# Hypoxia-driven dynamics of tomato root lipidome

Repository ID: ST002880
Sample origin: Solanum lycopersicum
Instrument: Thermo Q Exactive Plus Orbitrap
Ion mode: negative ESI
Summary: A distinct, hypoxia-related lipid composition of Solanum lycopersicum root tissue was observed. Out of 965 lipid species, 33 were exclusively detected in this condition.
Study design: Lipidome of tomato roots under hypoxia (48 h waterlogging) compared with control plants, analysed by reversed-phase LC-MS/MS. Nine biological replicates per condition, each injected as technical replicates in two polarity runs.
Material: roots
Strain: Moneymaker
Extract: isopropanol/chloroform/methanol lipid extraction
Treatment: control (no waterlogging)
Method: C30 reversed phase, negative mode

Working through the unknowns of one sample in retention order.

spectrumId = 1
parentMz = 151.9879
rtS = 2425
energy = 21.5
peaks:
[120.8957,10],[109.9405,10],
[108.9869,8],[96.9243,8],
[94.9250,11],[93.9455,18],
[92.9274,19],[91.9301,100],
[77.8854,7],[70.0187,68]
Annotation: Reads as inorganic or metal-containing ion. Estimated probability 0.80.

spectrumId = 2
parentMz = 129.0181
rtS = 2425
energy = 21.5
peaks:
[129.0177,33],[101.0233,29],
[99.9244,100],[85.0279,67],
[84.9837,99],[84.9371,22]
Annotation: Reads as inorganic or metal-containing ion. Estimated probability 0.80. The spectrum may be mixed.

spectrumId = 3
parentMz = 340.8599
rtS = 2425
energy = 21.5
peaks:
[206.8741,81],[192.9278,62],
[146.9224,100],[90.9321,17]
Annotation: Reads as inorganic or metal-containing ion. Estimated probability 0.80.

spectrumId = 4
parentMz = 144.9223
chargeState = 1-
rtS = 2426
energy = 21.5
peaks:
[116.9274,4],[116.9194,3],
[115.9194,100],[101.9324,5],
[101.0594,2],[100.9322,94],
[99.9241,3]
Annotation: Reads as inorganic or metal-containing ion. Estimated probability 0.80.

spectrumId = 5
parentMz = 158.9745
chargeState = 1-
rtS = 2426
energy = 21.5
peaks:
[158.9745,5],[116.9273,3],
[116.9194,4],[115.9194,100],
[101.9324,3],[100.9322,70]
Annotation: Reads as inorganic or metal-containing ion. Estimated probability 0.80.

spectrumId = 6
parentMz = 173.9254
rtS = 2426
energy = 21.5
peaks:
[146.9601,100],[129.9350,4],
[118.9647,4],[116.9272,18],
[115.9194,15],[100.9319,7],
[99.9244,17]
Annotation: Reads as inorganic or metal-containing ion. Estimated probability 0.80.

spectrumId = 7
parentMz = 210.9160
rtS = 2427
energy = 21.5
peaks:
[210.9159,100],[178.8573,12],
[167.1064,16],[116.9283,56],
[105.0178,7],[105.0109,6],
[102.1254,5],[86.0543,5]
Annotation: Reads as inorganic or metal-containing ion. Estimated probability 0.80.

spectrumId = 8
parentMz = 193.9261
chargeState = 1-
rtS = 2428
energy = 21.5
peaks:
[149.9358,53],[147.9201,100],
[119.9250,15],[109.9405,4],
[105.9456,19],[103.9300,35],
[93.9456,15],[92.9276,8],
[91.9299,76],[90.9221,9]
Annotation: Reads as inorganic or metal-containing ion. Estimated probability 0.80.

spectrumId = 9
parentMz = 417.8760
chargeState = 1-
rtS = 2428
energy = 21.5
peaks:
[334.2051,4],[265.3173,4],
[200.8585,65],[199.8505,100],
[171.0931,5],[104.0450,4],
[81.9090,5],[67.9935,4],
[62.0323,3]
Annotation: Reads as inorganic or metal-containing ion. Estimated probability 0.80.

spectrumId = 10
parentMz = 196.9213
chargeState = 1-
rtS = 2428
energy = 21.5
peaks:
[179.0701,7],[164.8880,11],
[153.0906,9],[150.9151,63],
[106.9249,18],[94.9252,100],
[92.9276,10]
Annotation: Reads as inorganic or metal-containing ion. Estimated probability 0.80.

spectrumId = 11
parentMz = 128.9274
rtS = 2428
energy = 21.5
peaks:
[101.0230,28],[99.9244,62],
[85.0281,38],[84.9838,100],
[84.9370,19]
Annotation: Reads as inorganic or metal-containing ion. A better scan would help confirm this. Estimated probability 0.78. The spectrum may be mixed.

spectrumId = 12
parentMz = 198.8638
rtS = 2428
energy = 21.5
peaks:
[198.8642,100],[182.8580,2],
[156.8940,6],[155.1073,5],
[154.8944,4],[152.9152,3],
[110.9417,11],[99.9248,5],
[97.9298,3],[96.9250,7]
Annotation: Reads as inorganic or metal-containing ion. Estimated probability 0.80. The spectrum may be mixed.

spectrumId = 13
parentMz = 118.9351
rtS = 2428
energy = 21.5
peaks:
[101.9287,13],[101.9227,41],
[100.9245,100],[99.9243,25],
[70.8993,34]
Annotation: Reads as inorganic or metal-containing ion. Estimated probability 0.80. The spectrum may be mixed.

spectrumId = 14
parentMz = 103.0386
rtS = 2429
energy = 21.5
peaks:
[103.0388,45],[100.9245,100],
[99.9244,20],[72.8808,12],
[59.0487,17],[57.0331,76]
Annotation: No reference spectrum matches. Formula: undetermined. Neutral losses: CH2O2 to 57.0331. The spectrum may be mixed.

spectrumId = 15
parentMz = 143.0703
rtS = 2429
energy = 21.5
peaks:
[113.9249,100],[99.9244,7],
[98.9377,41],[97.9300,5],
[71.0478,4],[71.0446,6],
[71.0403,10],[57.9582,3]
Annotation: Reads as inorganic or metal-containing ion. Estimated probability 0.80. The spectrum may be mixed.
